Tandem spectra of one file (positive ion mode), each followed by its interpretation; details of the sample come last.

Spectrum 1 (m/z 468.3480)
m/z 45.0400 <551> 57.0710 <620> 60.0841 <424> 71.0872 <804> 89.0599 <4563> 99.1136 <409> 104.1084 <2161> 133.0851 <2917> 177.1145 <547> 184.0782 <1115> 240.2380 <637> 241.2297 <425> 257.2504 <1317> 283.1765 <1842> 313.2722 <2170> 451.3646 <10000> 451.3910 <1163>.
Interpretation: Tentative composition C23H51NO6P+. A better scan would help confirm this. RT = 8.0 min

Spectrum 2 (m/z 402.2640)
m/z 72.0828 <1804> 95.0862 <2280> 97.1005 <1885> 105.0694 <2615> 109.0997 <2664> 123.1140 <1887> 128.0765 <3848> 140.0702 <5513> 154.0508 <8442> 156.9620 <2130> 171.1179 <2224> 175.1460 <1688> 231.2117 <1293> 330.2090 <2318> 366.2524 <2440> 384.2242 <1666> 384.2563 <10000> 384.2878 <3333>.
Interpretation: Fragments: 384.2563 C24H34NO3+, 154.0508 C7H8NO3+. Tentative composition C24H36NO4+. Confidence 0.87. RT = 7.9 min

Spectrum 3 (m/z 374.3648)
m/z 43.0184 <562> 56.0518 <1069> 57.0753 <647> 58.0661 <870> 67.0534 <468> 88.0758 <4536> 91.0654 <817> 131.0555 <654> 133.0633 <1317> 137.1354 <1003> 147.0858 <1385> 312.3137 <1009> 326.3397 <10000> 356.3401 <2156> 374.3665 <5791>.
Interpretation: [M+H]+ of C22H47NO3; a weak lead is N,N-bis(2-hydroxyethyl)octadecan-1-amine oxide, CCCCCCCCCCCCCCCCCC[N+]([O-])(CCO)CCO or something close to it. Class: Organonitrogen compounds. A better scan would help confirm this. Confidence 0.51. RT = 8.0 min.
Chance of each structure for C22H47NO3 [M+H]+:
  N,N-bis(2-hydroxyethyl)octadecan-1-amine oxide, CCCCCCCCCCCCCCCCCC[N+]([O-])(CCO)CCO, p=51%
  none of these, p=49%

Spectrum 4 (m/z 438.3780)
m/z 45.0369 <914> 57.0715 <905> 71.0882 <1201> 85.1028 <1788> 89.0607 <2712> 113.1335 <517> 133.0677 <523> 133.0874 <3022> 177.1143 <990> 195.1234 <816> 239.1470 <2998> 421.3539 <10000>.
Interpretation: Mass differences fit NH3 to 421.3539. Tentative composition C23H52NO6+. This ion alone may not settle the call. Confidence 0.79. RT = 7.9 min

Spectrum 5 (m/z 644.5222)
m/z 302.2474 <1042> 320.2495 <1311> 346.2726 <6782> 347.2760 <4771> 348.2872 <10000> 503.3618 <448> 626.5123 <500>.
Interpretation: Formula candidates: C40H70NO5+ 0.58. The first would be C40H69NO5 as [M+H]+. Under C40H70NO5+: peaks explained: 626.5123 C40H68NO4+, 347.2760 C26H35+, 346.2726 C22H36NO2+, 302.2474 C20H32NO+. RT = 7.7 min

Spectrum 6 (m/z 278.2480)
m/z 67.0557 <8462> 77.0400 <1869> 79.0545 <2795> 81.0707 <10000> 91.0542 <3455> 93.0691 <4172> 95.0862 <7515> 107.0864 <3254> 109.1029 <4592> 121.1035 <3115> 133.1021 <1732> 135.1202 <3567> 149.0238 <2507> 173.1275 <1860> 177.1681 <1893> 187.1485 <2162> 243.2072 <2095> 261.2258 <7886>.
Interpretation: Ion formula C18H32NO+; adduct and structure open. A better scan would help confirm this. RT = 7.9 min

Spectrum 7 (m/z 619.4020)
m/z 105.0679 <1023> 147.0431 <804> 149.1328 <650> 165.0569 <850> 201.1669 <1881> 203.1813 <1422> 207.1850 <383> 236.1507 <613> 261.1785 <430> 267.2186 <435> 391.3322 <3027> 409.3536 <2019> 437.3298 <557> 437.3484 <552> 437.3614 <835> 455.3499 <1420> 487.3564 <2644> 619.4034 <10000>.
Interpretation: Tentative composition C39H55O6+. RT = 7.9 min

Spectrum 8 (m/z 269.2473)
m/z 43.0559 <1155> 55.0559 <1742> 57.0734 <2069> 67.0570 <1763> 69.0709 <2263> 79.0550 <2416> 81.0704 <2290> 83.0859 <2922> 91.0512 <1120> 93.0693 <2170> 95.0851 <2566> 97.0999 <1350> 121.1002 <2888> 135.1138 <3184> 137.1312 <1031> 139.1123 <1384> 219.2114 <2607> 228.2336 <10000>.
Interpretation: Assigned ions: 121.1002 C9H13+, 83.0859 C6H11+. Ion formula C17H33O2+; adduct and structure open. RT = 8.0 min

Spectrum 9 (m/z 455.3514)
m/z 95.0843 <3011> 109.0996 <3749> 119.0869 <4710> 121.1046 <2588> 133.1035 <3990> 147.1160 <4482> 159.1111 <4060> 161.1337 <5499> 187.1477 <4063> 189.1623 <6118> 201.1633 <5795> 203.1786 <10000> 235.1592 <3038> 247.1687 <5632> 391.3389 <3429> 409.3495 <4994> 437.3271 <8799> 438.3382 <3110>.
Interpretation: Fragments with one fitting formula: 161.1337 C12H17+, 119.0869 C9H11+. RT = 7.7 min

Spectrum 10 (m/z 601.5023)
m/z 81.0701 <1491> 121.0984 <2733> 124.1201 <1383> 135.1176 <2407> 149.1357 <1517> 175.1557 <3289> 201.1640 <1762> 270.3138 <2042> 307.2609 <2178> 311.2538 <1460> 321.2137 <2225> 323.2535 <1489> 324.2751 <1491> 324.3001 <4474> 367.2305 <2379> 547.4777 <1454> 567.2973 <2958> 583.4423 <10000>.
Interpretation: Fragments with one fitting formula: 135.1176 C10H15+, 81.0701 C6H9+. RT = 8.1 min

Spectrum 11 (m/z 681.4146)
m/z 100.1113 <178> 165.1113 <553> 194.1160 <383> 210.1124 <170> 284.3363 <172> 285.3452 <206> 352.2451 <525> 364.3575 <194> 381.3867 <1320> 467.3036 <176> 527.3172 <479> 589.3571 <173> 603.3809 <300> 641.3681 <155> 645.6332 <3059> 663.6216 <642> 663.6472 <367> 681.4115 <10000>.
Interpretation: Tentative composition C42H58NaO6+. This ion alone may not settle the call. RT = 8.0 min

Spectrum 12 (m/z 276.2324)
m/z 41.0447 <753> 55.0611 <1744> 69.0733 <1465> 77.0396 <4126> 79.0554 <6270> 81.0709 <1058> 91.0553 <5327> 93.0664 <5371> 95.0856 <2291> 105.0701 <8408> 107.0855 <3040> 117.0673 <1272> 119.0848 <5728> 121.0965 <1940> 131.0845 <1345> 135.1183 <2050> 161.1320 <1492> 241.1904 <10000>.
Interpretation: Peaks explained: 119.0848 C9H11+, 107.0855 C8H11+, 105.0701 C8H9+, 91.0553 C7H7+, 79.0554 C6H7+, 77.0396 C6H5+. Tentative composition C18H30NO+. Confidence 0.89. RT = 7.8 min

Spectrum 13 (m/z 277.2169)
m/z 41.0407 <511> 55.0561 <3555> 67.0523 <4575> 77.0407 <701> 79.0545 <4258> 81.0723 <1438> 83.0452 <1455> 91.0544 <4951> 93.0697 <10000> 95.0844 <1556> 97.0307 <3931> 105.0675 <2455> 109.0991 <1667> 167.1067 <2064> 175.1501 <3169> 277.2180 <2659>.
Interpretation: Likely formula C18H28O2 ([M+H]+, ion C18H29O2+). A better scan would help confirm this. Confidence 0.79. RT = 7.6 min

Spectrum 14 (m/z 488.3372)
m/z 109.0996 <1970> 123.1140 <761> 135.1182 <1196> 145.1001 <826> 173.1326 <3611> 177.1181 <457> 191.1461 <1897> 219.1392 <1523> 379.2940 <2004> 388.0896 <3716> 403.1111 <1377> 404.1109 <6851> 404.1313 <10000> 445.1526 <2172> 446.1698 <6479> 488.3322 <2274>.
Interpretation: Fragments with one fitting formula: 173.1326 C13H17+, 135.1182 C10H15+. RT = 7.7 min

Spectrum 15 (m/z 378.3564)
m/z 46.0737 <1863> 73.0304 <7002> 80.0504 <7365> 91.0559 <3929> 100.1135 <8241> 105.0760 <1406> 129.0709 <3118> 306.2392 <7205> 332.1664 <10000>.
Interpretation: Fragments with one fitting formula: 129.0709 C10H9+, 80.0504 C5H6N+. RT = 8.0 min

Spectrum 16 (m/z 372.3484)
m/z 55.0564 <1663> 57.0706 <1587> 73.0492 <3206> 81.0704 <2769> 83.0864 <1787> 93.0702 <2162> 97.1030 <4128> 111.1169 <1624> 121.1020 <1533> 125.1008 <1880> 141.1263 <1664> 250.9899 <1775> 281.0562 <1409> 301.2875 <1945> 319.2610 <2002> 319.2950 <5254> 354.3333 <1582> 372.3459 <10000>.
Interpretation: Assigned ions: 301.2875 C22H37+, 93.0702 C7H9+, 81.0704 C6H9+. Tentative composition C22H46NO3+. RT = 7.6 min

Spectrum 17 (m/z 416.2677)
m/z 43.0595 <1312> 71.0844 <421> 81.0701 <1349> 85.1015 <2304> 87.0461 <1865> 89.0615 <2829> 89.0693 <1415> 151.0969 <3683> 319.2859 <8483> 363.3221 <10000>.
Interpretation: Fragments with one fitting formula: 85.1015 C6H13+, 81.0701 C6H9+. RT = 7.9 min

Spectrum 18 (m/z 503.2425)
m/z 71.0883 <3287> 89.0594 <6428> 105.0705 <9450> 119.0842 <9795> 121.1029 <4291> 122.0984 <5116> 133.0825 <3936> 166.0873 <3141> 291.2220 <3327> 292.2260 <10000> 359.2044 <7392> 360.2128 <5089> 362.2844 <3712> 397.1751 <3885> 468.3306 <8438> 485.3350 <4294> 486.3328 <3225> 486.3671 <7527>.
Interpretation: Fragments with one fitting formula: 105.0705 C8H9+, 89.0594 C4H9O2+. RT = 7.7 min

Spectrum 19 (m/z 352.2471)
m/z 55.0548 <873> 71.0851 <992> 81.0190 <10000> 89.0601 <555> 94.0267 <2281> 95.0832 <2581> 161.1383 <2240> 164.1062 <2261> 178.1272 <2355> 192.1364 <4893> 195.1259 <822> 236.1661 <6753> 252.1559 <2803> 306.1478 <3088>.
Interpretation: Likely formula C18H35NO4 ([M+Na]+, ion C18H35NNaO4+). A better scan would help confirm this. Confidence 0.70. RT = 7.8 min.
Chance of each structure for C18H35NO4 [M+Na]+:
  CCCCCCCCC1OOC(CCCCCCCC(N)=O)O1 (in silico), p=12%
  none of these, p=88%

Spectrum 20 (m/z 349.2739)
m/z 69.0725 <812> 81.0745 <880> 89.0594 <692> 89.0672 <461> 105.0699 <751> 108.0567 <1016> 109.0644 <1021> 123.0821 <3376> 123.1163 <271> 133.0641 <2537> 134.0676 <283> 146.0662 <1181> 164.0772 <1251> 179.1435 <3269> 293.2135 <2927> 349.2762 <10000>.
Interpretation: Mass differences fit C4H8 to 293.2135. Peaks explained: 293.2135 C18H29O3+, 179.1435 C12H19O+, 133.0641 C9H9O+. Tentative composition C22H37O3+. Confidence 0.81. RT = 7.8 min.
Chance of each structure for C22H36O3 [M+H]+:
  CCCC=Cc1oc(CCCCCCCCCCC(=O)O)c(C)c1C, p=14%
  12,15-Epoxy-13,14-dimethyleicosa-10,12,14-trienoic acid, CCCCCc1oc(C=CCCCCCCCCC(=O)O)c(C)c1C, p=4%
  none of these, p=82%

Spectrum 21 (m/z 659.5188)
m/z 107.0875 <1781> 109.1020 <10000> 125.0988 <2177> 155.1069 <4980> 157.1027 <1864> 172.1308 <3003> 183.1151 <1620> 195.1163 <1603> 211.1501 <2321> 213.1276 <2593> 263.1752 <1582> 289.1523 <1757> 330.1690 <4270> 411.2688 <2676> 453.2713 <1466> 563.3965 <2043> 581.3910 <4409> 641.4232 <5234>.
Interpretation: Tentative composition C36H71N2O8+. This ion alone may not settle the call. RT = 8.0 min

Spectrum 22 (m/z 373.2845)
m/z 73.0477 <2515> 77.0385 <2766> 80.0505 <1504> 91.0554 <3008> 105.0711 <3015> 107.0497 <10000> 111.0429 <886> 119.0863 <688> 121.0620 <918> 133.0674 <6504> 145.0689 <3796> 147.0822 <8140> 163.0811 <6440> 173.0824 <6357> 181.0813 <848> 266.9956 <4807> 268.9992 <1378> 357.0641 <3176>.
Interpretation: Peaks explained: 107.0497 C7H7O+, 105.0711 C8H9+, 91.0554 C7H7+. Tentative composition C23H37N2O2+. Some main peaks are unassigned, so the spectrum may be mixed. RT = 7.8 min

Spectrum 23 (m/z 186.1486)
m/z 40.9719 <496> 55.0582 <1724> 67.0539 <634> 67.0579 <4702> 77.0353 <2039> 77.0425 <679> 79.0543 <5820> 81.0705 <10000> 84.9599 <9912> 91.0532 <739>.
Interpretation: Peaks explained: 91.0532 C7H7+, 81.0705 C6H9+, 79.0543 C6H7+, 67.0539 C5H7+. Ion formula C10H20NO2+; adduct and structure open. Some main peaks are unassigned, so the spectrum may be mixed. RT = 7.9 min

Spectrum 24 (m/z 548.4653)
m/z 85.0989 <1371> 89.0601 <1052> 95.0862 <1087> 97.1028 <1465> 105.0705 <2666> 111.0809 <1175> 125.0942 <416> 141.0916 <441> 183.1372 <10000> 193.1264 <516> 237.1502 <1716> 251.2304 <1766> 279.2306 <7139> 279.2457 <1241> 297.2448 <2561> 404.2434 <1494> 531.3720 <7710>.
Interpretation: Fragments with one fitting formula: 105.0705 C8H9+, 95.0862 C7H11+, 89.0601 C4H9O2+. RT = 7.7 min

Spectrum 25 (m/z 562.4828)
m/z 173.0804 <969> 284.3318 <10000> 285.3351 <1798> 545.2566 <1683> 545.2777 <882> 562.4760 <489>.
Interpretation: Formula candidates: C35H64NO4+ 0.57. Under C35H64NO4+: main product ions: 284.3318 C19H42N+, 173.0804 C8H13O4+. RT = 8.0 min

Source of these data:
Instrument: TripleTOF 5600
Run type: pooled QC
Method: positive mode, TripleTOF 5600
Study: Nitrogen deposition soil samples
Keywords: untargeted soil metabolomics
